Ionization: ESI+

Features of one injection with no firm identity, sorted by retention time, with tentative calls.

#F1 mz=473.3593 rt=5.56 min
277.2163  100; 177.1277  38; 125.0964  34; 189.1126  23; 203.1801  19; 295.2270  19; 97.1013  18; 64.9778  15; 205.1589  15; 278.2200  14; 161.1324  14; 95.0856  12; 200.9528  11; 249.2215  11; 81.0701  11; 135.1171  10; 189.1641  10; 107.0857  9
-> Fragments with one fitting formula: 161.1324 C12H17+, 135.1171 C10H15+, 125.0964 C8H13O+, 107.0857 C8H11+, 97.1013 C7H13+, 95.0856 C7H11+, 81.0701 C6H9+.

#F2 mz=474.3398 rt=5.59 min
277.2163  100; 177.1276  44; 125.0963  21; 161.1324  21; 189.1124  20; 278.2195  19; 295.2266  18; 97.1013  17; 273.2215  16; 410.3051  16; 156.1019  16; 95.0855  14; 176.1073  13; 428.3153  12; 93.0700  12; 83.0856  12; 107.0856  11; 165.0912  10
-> Fragments with one fitting formula: 165.0912 C10H13O2+, 161.1324 C12H17+, 156.1019 C8H14NO2+, 125.0963 C8H13O+, 107.0856 C8H11+, 97.1013 C7H13+, 95.0855 C7H11+, 93.0700 C7H9+, 83.0856 C6H11+.

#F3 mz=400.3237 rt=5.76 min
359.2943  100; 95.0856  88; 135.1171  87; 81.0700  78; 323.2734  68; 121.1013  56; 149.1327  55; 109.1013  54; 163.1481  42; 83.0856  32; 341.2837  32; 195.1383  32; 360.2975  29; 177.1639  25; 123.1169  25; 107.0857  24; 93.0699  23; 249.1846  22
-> Fragments with one fitting formula: 163.1481 C12H19+, 149.1327 C11H17+, 135.1171 C10H15+, 123.1169 C9H15+, 121.1013 C9H13+, 109.1013 C8H13+, 107.0857 C8H11+, 95.0856 C7H11+, 93.0699 C7H9+, 83.0856 C6H11+, 81.0700 C6H9+.

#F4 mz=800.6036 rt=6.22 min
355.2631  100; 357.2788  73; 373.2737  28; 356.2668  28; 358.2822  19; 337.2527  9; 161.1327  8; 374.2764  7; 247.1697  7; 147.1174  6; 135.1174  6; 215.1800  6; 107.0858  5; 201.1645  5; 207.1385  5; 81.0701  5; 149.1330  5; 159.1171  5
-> Ion formula probably C48H82NO8+.
Possible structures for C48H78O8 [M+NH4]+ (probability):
24% CC(CCC(=O)O)C1CCC2C3C(O)CC4CC(OC(=O)CCC(C)C5CCC6C7C(O)CC8CC(O)CCC8(C)C7CC(O)C56C)CCC4(C)C3CCC12C
16% CC(CCC(=O)OC1CCC2(C)C(C1)CC(O)C1C2CC(O)C2(C)C(C(C)CCC(=O)O)CCC12)C1CCC2C3CCC4CC(O)CCC4(C)C3CC(O)C12C
15% CC(CCC(=O)OC1CCC2(C)C(C1)CC(O)C1C2CC(O)C2(C)C(C(C)CCC(=O)O)CCC12)C1CCC2C3C(O)CC4CC(O)CCC4(C)C3CCC12C
45% something else
Assigned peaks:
81.0701 C6H9+
107.0858 C8H11+
135.1174 C10H15+
147.1174 C11H15+
149.1330 C11H17+
159.1171 C12H15+
161.1327 C12H17+
201.1645 C15H21+
207.1385 C13H19O2+
215.1800 C16H23+
247.1697 C16H23O2+
337.2527 C24H33O+
355.2631 C24H35O2+
357.2788 C24H37O2+
373.2737 C24H37O3+
